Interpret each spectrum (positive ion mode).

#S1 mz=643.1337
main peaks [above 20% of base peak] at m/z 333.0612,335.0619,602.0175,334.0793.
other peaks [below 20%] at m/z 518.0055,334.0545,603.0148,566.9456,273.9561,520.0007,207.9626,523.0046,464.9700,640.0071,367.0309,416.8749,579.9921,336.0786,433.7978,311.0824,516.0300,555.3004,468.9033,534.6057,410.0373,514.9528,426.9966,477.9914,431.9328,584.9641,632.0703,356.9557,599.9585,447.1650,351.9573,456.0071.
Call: [2M+Na]+ of C12H14N4O4S, probably Sulfadimethoxine, COc1cc(NS(=O)(=O)c2ccc(N)cc2)nc(OC)n1. Class: Benzene and substituted derivatives. Another ion of the same compound would help confirm this. (p = 0.74). tR 224 s.

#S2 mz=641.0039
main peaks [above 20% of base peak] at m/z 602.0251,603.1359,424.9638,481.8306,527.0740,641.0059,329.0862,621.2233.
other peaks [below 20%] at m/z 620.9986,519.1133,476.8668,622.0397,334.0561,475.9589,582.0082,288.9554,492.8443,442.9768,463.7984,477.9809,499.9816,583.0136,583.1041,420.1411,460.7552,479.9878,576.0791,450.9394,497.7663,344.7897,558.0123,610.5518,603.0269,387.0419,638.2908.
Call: Neutral losses: HF to 620.9986, C2H8NO4P to 499.9816. tR 228 s.

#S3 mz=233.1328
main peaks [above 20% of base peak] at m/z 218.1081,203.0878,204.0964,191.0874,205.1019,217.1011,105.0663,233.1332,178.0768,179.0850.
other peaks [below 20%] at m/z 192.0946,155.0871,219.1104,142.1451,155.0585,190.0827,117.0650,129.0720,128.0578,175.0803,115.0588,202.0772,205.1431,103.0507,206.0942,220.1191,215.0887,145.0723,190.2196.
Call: Tentative composition C18H17+. This spectrum alone may not be enough to confirm it. tR 259 s.

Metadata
Instrument: maXis
Material: standard mix
Method: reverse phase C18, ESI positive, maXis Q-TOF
Run type: standard
Project: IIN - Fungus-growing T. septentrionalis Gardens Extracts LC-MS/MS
